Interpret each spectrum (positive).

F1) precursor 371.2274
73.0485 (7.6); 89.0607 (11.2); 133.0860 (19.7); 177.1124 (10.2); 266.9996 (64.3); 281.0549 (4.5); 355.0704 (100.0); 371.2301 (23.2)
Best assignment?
Likely siloxane background ion. RT 11.8 min.

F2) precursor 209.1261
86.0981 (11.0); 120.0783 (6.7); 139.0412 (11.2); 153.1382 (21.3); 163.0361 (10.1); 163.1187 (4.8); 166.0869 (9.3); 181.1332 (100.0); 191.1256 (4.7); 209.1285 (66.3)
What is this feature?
Best ion formula, uncertain: C11H17N2O2+. RT 11.9 min.
Annotated peaks: m/z 86.0981 C5H12N+; m/z 153.1382 C9H17N2+ loss of C2O2; m/z 166.0869 C9H12NO2+ loss of C2H5N; m/z 181.1332 C10H17N2O+ loss of CO; m/z 209.1285 precursor

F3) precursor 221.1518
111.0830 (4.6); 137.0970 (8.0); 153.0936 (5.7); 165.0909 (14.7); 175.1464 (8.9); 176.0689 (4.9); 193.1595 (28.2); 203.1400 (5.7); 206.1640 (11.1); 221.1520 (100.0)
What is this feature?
Ion C14H21O2+, likely [M+H]+ of C14H20O2; structure open. A better scan would help confirm this. RT 11.9 min.
Structure candidates for C14H20O2 [M+H]+, most likely first: 2,6-Di-tert-butyl-1,4-benzoquinone, CC(C)(C)C1=CC(=O)C=C(C(C)(C)C)C1=O (24%); 3,5-Di-tert-butyl-o-benzoquinone, CC(C)(C)C1=CC(=O)C(=O)C(C(C)(C)C)=C1 (8%); CC(C)(C)C1=CC(=O)C(C(C)(C)C)=CC1=O (5%); other (63%)
Annotated peaks: m/z 137.0970 C9H13O+ loss of C5H8O; m/z 165.0909 C10H13O2+ loss of C4H8; m/z 193.1595 C13H21O+ loss of CO; m/z 221.1520 precursor

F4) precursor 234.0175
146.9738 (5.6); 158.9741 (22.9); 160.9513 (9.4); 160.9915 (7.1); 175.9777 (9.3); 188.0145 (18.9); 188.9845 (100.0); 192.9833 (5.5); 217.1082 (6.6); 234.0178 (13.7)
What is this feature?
Likely inorganic or metal-containing ion. A better scan would help confirm this. RT 12.0 min.

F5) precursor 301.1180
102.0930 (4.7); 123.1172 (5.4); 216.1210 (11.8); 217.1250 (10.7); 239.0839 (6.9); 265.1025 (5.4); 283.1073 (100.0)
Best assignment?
Ion C16H17N2O4+, likely [M+H]+ of C16H16N2O4; structure open. RT 12.0 min.
Annotated peaks: m/z 217.1250 C14H17O2+ loss of C2N2O2; m/z 239.0839 C14H11N2O2+ loss of C2H6O2; m/z 283.1073 C16H15N2O3+ loss of H2O

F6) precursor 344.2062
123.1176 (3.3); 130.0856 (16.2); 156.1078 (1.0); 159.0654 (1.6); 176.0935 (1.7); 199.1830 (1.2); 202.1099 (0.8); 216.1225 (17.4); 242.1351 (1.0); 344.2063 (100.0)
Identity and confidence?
Ranked ion formulas (unconfirmed): C17H30NO6+ (77% of fragment height). Assuming C17H30NO6+: main product ions: 216.1225 C10H18NO4+, 202.1099 C9H16NO4+, 176.0935 C7H14NO4+, 159.0654 C7H11O4+, 123.1176 C9H15+. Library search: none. RT 12.0 min.

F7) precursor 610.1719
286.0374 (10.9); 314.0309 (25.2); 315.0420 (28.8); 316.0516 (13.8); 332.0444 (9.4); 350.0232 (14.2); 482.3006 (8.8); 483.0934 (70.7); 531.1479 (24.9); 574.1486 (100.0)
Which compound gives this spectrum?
Ranked ion formulas (unconfirmed): C22H32N3O17+ (93% of fragment height). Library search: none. RT 12.1 min.

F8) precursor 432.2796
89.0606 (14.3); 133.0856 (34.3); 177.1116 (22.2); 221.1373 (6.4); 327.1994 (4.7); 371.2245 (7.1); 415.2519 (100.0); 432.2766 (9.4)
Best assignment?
Likely Nonaethylene glycol, OCCOCCOCCOCCOCCOCCOCCOCCOCCO (C18H38O10, [M+NH4]+). Likely class: Organooxygen compounds. RT 12.2 min.
Structure candidates for C18H38O10 [M+NH4]+, most likely first: Nonaethylene glycol, OCCOCCOCCOCCOCCOCCOCCOCCOCCO (86%); other (14%)
Annotated peaks: m/z 89.0606 C4H9O2+ from *CCOCCO; m/z 133.0856 C6H13O3+ from *CCOCCOCCO; m/z 177.1116 C8H17O4+ from *CCOCCOCCOCCO; m/z 221.1373 C10H21O5+ from *CCOCCOCCOCCOCCO; m/z 327.1994 C14H31O8+ from *OCCOCCOCCOCCOCCOCCOCCO; m/z 415.2519 C18H39O10+ loss of NH3; m/z 432.2766 precursor

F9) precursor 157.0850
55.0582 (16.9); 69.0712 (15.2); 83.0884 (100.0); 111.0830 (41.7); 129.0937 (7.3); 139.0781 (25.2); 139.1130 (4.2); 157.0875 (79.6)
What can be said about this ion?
Best ion formula, uncertain: C8H13O3+. Another ion of the same compound would help confirm this. RT 12.3 min.

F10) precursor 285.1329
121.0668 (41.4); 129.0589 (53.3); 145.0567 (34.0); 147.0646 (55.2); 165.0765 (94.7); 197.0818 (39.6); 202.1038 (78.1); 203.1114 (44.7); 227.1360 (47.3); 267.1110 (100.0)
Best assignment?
The ion is C14H21O6+. A better scan would help confirm this. RT 12.3 min.

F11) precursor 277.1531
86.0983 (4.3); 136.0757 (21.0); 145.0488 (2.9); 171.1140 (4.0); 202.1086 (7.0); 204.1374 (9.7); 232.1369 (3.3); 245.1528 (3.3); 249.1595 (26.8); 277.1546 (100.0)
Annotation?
[M+H]+ of C15H20N2O3; a weak lead is Cyclo(Tyr-Leu), CC(C)CC1NC(=O)C(Cc2ccc(O)cc2)NC1=O or something close to it. RT 12.3 min.
Structure candidates for C15H20N2O3 [M+H]+, most likely first: Cyclo(Tyr-Leu), CC(C)CC1NC(=O)C(Cc2ccc(O)cc2)NC1=O (19%); CCC(C)C1NC(=O)C(Cc2ccc(O)cc2)NC1=O (14%); other (67%)
Annotated peaks: m/z 86.0983 C5H12N+; m/z 136.0757 C8H10NO+; m/z 171.1140 C8H15N2O2+; m/z 204.1374 C13H18NO+ loss of C2H3NO2; m/z 249.1595 C14H21N2O2+ loss of CO; m/z 277.1546 precursor

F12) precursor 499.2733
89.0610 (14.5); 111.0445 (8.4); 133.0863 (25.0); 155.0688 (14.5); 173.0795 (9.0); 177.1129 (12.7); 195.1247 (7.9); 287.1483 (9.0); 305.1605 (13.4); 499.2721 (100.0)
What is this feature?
Ion C22H43O12+, likely [M+H]+ of C22H42O12; structure open. RT 12.5 min.
Structure candidates for C22H42O12 [M+H]+, most likely first: OCCOCCOCCOCCOC1COC2C(OCCOCCOCCOCCO)COC12 (19%); O=C(CCCCC(=O)OCCOCCOCCOCCO)OCCOCCOCCOCCO (17%); other (64%)
Annotated peaks: m/z 89.0610 C4H9O2+; m/z 111.0445 C6H7O2+; m/z 133.0863 C6H13O3+; m/z 173.0795 C8H13O4+; m/z 177.1129 C8H17O4+; m/z 195.1247 C8H19O5+; m/z 305.1605 C14H25O7+; m/z 499.2721 precursor

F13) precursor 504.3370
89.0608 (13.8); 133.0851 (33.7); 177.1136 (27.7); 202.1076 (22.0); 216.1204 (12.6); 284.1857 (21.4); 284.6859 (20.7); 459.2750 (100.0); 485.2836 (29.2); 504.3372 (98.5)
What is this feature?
Best ion formula, uncertain: C22H50NO11+. The call may need more than this one scan. RT 12.5 min.

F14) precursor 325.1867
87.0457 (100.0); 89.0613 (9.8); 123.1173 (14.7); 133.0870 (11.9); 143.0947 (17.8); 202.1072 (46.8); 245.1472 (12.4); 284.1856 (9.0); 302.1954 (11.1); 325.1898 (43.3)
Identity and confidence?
Fragments with one fitting formula: 123.1173 C9H15+, 89.0613 C4H9O2+, 87.0457 C4H7O2+. Ranked ion formulas (unconfirmed): C15H25N4O4+ (79% of fragment height). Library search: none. RT 12.5 min.

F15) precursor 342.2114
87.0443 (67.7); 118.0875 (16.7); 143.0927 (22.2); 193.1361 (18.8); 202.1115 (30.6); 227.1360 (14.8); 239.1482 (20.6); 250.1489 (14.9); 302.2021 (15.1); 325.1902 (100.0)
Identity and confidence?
Fragments with one fitting formula: 118.0875 C5H12NO2+, 87.0443 C4H7O2+. No confident formula. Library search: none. RT 12.5 min.

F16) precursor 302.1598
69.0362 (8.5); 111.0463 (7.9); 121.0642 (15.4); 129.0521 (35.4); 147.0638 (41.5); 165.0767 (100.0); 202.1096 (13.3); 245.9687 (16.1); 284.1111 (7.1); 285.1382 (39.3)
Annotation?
Best ion formula, uncertain: C14H24NO6+. Another ion of the same compound would help confirm this. RT 12.6 min.

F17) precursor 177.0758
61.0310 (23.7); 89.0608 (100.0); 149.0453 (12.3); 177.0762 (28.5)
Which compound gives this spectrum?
Ion C7H13O5+, likely [M+H]+ of C7H12O5; structure open. RT 12.6 min.
Annotated peaks: m/z 89.0608 C4H9O2+ loss of C3H4O3; m/z 149.0453 C5H9O5+ loss of C2H4; m/z 177.0762 precursor

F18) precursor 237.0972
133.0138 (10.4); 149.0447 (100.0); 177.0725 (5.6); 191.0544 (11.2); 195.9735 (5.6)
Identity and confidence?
Ranked ion formulas (unconfirmed): C10H21O2S2+ (43% of fragment height); C10H13N4O3+ (43% of fragment height). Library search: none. RT 12.6 min.

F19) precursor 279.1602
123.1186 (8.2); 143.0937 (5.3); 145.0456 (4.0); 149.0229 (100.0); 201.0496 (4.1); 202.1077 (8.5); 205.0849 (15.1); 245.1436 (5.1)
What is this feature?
[M+H]+ of C16H22O4; a weak lead is Dibutyl phthalate, CCCCOC(=O)c1ccccc1C(=O)OCCCC or something close to it. Likely class: Benzene and substituted derivatives. RT 12.6 min.
Structure candidates for C16H22O4 [M+H]+, most likely first: Dibutyl phthalate, CCCCOC(=O)c1ccccc1C(=O)OCCCC (43%); Butyl isobutyl phthalate, CCCCOC(=O)c1ccccc1C(=O)OCC(C)C (20%); Octyl hydrogen phthalate, CCCCCCCCOC(=O)c1ccccc1C(=O)O (4%); Diisobutyl phthalate, CC(C)COC(=O)c1ccccc1C(=O)OCC(C)C (4%); other (29%)
Annotated peaks: m/z 123.1186 C9H15+; m/z 149.0229 C8H5O3+; m/z 205.0849 C12H13O3+ loss of C4H10O

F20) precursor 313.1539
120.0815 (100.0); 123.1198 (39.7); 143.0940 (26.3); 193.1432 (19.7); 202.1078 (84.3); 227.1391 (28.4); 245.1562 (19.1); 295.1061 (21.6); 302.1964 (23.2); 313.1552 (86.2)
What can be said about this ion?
[M+H]+ of C18H20N2O3; probably Phe-Phe, NC(Cc1ccccc1)C(=O)NC(Cc1ccccc1)C(=O)O or a near isomer. RT 12.7 min.

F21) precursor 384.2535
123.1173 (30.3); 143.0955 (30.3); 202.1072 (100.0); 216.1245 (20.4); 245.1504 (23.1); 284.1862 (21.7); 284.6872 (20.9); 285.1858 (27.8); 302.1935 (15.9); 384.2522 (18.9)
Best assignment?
Fragments with one fitting formula: 123.1173 C9H15+. No confident formula. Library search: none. RT 12.7 min.

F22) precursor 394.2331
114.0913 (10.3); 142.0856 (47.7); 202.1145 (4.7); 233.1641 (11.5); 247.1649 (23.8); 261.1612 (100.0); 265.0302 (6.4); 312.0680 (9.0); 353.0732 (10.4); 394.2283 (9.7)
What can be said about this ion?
Ion C20H32N3O5+, likely [M+H]+ of C20H31N3O5; structure open. Likely class: Carboxylic acids and derivatives. RT 12.7 min.
Annotated peaks: m/z 114.0913 C6H12NO+; m/z 142.0856 C7H12NO2+; m/z 233.1641 C14H21N2O+; m/z 247.1649 C11H23N2O4+; m/z 261.1612 C15H21N2O2+

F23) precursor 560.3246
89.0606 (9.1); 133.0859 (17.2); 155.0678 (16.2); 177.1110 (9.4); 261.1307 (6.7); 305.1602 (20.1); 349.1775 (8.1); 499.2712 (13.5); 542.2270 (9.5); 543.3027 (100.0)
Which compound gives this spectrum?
Best ion formula, uncertain: C24H50NO13+. RT 12.7 min.
Annotated peaks: m/z 89.0606 C4H9O2+; m/z 133.0859 C6H13O3+; m/z 177.1110 C8H17O4+; m/z 261.1307 C19H17O+; m/z 305.1602 C14H25O7+; m/z 499.2712 C22H43O12+ loss of C2H7NO; m/z 543.3027 C24H47O13+ loss of NH3

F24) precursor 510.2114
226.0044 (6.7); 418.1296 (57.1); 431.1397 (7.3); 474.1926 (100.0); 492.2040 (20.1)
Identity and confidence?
Best ion formula, uncertain: C28H32NO8+. RT 12.7 min.
Annotated peaks: m/z 474.1926 C28H28NO6+ loss of 2 H2O; m/z 492.2040 C28H30NO7+ loss of H2O

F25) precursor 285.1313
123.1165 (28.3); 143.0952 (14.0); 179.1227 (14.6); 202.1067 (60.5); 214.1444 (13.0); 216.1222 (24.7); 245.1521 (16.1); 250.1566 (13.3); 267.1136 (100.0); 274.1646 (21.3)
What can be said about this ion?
Best ion formula, uncertain: C14H21O6+. A better scan would help confirm this. Some main peaks are unassigned, so the spectrum may be mixed. RT 12.9 min.

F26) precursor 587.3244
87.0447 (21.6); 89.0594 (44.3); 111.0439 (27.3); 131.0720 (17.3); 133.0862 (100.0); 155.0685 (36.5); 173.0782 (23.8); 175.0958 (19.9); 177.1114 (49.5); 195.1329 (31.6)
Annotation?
Ion C26H51O14+, likely [M+H]+ of C26H50O14; structure open. RT 13.0 min.
Annotated peaks: m/z 87.0447 C4H7O2+; m/z 89.0594 C4H9O2+; m/z 111.0439 C6H7O2+; m/z 131.0720 C6H11O3+; m/z 133.0862 C6H13O3+; m/z 175.0958 C8H15O4+; m/z 177.1114 C8H17O4+

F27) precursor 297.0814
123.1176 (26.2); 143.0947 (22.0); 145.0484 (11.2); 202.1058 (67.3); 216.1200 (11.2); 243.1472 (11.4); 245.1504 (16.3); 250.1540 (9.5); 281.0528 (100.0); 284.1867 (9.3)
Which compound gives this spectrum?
Reads as magnesium adduct ion (MgC12H17O7+). RT 13.1 min.

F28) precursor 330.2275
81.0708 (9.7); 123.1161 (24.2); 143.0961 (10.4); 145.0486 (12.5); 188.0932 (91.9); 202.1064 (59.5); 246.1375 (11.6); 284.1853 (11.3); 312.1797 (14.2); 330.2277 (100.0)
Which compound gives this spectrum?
Best ion formula, uncertain: C17H32NO5+. RT 13.1 min.
Annotated peaks: m/z 81.0708 C6H9+; m/z 123.1161 C9H15+; m/z 145.0486 C6H9O4+; m/z 188.0932 C8H14NO4+; m/z 202.1064 C9H16NO4+; m/z 284.1853 C15H26NO4+ loss of C2H6O; m/z 330.2277 precursor

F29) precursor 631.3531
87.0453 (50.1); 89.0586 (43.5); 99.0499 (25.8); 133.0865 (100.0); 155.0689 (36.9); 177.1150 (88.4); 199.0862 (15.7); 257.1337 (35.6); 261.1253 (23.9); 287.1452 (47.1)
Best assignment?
Best ion formula, uncertain: C28H55O15+. A better scan would help confirm this. RT 13.2 min.
Annotated peaks: m/z 87.0453 C4H7O2+; m/z 89.0586 C4H9O2+; m/z 133.0865 C6H13O3+; m/z 257.1337 C20H17+; m/z 287.1452 C21H19O+

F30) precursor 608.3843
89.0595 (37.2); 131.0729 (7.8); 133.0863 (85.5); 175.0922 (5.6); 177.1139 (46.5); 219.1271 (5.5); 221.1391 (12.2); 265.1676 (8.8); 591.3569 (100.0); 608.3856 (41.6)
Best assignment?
Likely HO-PEG13-OH, OCCOCCOCCOCCOCCOCCOCCOCCOCCOCCOCCOCCOCCO (C26H54O14, [M+NH4]+). Likely class: Organooxygen compounds. RT 13.2 min.
Structure candidates for C26H54O14 [M+NH4]+, most likely first: HO-PEG13-OH, OCCOCCOCCOCCOCCOCCOCCOCCOCCOCCOCCOCCOCCO (84%); other (16%)
Annotated peaks: m/z 89.0595 C4H9O2+ from *CCOCCO; m/z 133.0863 C6H13O3+ from *CCOCCOCCO; m/z 177.1139 C8H17O4+ from *CCOCCOCCOCCO; m/z 221.1391 C10H21O5+ from *CCOCCOCCOCCOCCO; m/z 591.3569 C26H55O14+ loss of NH3; m/z 608.3856 precursor

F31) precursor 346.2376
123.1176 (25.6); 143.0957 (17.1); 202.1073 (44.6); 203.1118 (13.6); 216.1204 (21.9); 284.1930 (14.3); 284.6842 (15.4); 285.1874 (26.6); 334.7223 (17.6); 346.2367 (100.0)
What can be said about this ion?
Fragments with one fitting formula: 123.1176 C9H15+. No confident formula. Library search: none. RT 13.3 min.

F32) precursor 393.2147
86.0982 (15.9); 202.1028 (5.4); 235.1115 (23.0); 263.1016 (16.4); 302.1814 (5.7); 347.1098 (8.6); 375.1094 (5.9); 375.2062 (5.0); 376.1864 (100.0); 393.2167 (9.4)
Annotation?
Fragments with one fitting formula: 86.0982 C5H12N+. Ranked ion formulas (unconfirmed): C19H29N4O5+ (66% of fragment height). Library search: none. RT 13.3 min.

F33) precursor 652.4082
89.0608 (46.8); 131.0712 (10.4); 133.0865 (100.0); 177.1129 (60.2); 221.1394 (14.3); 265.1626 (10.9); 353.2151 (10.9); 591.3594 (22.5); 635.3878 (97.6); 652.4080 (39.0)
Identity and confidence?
Likely HO-PEG14-OH, OCCOCCOCCOCCOCCOCCOCCOCCOCCOCCOCCOCCOCCOCCO (C28H58O15, [M+NH4]+). RT 13.4 min.
Structure candidates for C28H58O15 [M+NH4]+, most likely first: HO-PEG14-OH, OCCOCCOCCOCCOCCOCCOCCOCCOCCOCCOCCOCCOCCOCCO (84%); other (16%)
Annotated peaks: m/z 89.0608 C4H9O2+ from *CCOCCO; m/z 131.0712 C6H11O3+; m/z 133.0865 C6H13O3+ from *CCOCCOCCO; m/z 177.1129 C8H17O4+ from *CCOCCOCCOCCO; m/z 221.1394 C10H21O5+ from *CCOCCOCCOCCOCCO; m/z 265.1626 C12H25O6+ from *CCOCCOCCOCCOCCOCCO; m/z 591.3594 C26H55O14+ from *OCCOCCOCCOCCOCCOCCOCCOCCOCCOCCOCCOCCOCCO; m/z 635.3878 C28H59O15+ loss of NH3; m/z 652.4080 precursor

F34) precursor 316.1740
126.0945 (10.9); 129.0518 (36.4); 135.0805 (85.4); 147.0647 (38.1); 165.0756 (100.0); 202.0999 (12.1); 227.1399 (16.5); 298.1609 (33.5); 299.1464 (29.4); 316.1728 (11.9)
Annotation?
Ion C15H26NO6+, likely [M+NH4]+ of C15H22O6; structure open. A better scan would help confirm this. RT 13.6 min.
Annotated peaks: m/z 135.0805 C9H11O+; m/z 147.0647 C6H11O4+; m/z 165.0756 C6H13O5+; m/z 316.1728 precursor

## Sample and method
MS platform: TripleTOF 5600
Study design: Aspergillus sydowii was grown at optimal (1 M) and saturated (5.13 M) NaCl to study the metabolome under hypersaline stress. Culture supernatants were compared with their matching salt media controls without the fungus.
Run type: pooled QC
Method: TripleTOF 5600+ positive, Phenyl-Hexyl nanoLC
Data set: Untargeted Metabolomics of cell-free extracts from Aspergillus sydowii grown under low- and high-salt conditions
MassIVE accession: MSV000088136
